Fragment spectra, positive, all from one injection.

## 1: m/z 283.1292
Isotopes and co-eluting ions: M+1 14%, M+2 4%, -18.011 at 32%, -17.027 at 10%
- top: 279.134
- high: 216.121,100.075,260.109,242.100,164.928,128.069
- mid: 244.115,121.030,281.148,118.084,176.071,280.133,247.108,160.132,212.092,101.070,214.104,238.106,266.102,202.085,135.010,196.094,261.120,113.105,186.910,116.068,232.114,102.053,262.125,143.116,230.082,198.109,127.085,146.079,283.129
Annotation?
Ion formula probably C10H23N2O5S+. A better scan would help confirm this. Much of the strong signal is not assigned to this ion. Observed at 7.2 min. Collision energy 20.

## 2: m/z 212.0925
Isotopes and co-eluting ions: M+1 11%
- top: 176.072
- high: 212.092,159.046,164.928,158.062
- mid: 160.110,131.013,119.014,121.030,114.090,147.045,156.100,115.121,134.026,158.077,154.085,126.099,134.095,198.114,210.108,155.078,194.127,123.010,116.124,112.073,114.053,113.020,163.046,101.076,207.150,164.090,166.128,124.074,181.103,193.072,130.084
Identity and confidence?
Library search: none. No confident formula. Neutral losses: 2 H2O to 176.072, 3 H2O to 158.062, C3H9NO2 to 121.030. Fragments with one fitting formula: 134.095 C9H12N+. Observed at 7.2 min. Collision energy 14.5.

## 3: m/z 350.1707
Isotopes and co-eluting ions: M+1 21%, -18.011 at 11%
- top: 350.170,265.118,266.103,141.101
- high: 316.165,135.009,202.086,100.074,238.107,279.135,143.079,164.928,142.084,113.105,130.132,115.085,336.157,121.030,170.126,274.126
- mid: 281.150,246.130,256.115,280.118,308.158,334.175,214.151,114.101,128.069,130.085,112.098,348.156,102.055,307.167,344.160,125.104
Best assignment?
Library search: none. No confident formula. Fragments with one fitting formula: 130.132 C6H16N3+, 115.085 C5H11N2O+, 114.101 C5H12N3+, 113.105 C6H13N2+, 102.055 C4H8NO2+. Observed at 7.2 min. Collision energy 26.

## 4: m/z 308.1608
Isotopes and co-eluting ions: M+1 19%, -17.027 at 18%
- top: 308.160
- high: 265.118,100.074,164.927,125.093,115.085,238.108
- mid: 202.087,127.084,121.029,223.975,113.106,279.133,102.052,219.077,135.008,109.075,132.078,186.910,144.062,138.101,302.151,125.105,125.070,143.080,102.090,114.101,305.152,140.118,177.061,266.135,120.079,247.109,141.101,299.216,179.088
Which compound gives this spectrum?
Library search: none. No confident formula. Fragments with one fitting formula: 143.080 C6H11N2O2+, 138.101 C7H12N3+, 125.070 C6H9N2O+, 120.079 C8H10N+, 115.085 C5H11N2O+, 114.101 C5H12N3+, 113.106 C6H13N2+, 109.075 C6H9N2+. Possible markers: 120.079 (phenylalanine immonium). Observed at 7.1 min. Collision energy 22.

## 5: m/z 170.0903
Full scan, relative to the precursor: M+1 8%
- top: 124.086 [C6H10N3+ (loss of CH2O2)],116.069 [C5H10NO2+ (loss of C2H2N2)]
- high: 112.074 [C6H10NO+ (loss of CH2N2O)],130.096,170.090 [C7H12N3O2+ (precursor)],112.083,158.090
- mid: 109.075 [C6H9N2+ (loss of CH3NO2)],125.090,157.106
- low: 117.072,132.075 [C4H10N3O2+ (loss of C3H2)],113.077,115.085 [C5H11N2O+ (loss of C2HNO)],114.053,129.099,114.102,164.927,158.062,166.083,159.093,130.120,131.096,114.064,125.069,110.078,165.121,127.087,119.047,141.087,128.141,126.101,143.114,159.045,157.040,100.074
What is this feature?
Likely formula C7H11N3O2 ([M+H]+, ion C7H12N3O2+). A better scan would help confirm this. Estimated probability 0.90. Observed at 7.1 min. Collision energy 11.
Ranked candidates: 1-Methyl-L-histidine, Cn1cnc(CC(N)C(=O)O)c1 as [M+H]+: 0.07; 3-methylhistidine, C[n+]1c[nH]cc1CC(N)C(=O)O as [M+H]+: 0.04; not listed: 0.89

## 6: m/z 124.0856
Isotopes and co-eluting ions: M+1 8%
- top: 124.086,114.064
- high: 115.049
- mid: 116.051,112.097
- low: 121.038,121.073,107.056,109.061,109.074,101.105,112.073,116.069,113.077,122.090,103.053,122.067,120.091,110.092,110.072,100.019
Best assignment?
Composition C6H10N3+; not identified further. Possibly formed in the source. Much of the strong signal is not assigned to this ion. Observed at 7.2 min. Collision energy 7.

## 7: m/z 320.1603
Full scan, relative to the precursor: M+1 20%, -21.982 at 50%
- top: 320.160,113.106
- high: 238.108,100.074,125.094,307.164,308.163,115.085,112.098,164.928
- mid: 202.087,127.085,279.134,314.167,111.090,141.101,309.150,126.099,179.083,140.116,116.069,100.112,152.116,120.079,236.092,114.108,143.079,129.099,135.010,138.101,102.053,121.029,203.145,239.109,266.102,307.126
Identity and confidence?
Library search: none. No confident formula. Fragments with one fitting formula: 152.116 C8H14N3+, 140.116 C7H14N3+, 138.101 C7H12N3+, 120.079 C8H10N+, 116.069 C5H10NO2+, 115.085 C5H11N2O+, 113.106 C6H13N2+, 111.090 C6H11N2+, 100.112 C6H14N+. Possible markers: 120.079 (phenylalanine immonium). Observed at 7.2 min. Collision energy 23.

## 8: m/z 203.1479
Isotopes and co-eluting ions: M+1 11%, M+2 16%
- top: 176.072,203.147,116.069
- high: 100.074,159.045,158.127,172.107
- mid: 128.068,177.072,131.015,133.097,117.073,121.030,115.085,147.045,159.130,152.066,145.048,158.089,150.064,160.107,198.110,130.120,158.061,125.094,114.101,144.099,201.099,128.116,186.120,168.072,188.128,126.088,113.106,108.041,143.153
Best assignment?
Ion formula probably C8H19N4O2+. This spectrum alone may not be enough to confirm it. Observed at 7.2 min. Collision energy 14.

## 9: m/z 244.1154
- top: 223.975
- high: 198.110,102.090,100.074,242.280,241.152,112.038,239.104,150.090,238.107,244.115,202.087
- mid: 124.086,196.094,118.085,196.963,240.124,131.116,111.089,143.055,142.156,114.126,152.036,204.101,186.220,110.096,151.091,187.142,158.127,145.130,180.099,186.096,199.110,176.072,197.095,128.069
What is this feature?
Ion formula probably C11H18NO5+. Possibly formed in the source. Much of the strong signal is not assigned to this ion. Observed at 7.3 min. Collision energy 17.

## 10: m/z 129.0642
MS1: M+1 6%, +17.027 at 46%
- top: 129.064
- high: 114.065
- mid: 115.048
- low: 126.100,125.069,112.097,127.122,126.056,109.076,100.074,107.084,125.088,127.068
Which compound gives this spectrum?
Composition C5H9N2O2+; not identified further. A better scan would help confirm this. Observed at 7.2 min. Collision energy 8.

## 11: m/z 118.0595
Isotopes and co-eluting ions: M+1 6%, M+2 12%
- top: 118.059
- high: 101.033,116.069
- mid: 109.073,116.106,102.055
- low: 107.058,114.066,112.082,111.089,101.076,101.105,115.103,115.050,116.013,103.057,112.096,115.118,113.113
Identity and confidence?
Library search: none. No confident formula. Neutral losses: NH3 to 101.033. Observed at 7.3 min. Collision energy 7.

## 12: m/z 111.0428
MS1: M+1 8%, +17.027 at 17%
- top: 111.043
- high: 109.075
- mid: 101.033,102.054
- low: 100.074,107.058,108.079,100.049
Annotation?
Ion formula probably C6H7O2+. Possibly formed in the source. Observed at 7.2 min. Collision energy 6.

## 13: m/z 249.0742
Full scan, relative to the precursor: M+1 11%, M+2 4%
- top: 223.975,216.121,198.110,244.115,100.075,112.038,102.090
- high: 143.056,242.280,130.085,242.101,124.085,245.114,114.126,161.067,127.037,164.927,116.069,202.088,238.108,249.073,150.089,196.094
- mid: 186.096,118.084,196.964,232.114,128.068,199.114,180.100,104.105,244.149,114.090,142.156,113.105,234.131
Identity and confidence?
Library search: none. No confident formula. Fragments with one fitting formula: 116.069 C5H10NO2+, 112.038 C5H6NO2+. Observed at 7.3 min. Collision energy 17.

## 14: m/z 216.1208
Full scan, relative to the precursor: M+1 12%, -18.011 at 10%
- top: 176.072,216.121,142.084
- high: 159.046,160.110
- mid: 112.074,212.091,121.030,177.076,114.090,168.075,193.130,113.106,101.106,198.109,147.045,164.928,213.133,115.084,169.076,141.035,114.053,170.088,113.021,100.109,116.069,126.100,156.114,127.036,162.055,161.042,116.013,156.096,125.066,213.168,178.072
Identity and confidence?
Ion formula probably C10H18NO4+. A better scan would help confirm this. Much of the strong signal is not assigned to this ion. Observed at 7.3 min. Collision energy 15.

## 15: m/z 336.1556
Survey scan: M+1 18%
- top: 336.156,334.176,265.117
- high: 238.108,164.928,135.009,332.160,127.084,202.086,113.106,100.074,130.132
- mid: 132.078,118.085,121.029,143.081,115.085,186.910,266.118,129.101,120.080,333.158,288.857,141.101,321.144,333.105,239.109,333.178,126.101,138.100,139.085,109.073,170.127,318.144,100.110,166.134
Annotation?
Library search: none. No confident formula. Fragments with one fitting formula: 170.127 C8H16N3O+, 130.132 C6H16N3+, 126.101 C6H12N3+, 120.080 C8H10N+, 118.085 C5H12NO2+, 115.085 C5H11N2O+, 113.106 C6H13N2+. Possible markers: 120.080 (phenylalanine immonium). Observed at 7.1 min. Collision energy 24.

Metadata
Species: Homo sapiens
Acquired on: Agilent 6550 QTOF
Method: HILIC positive mode
Material: follicular fluid
Sample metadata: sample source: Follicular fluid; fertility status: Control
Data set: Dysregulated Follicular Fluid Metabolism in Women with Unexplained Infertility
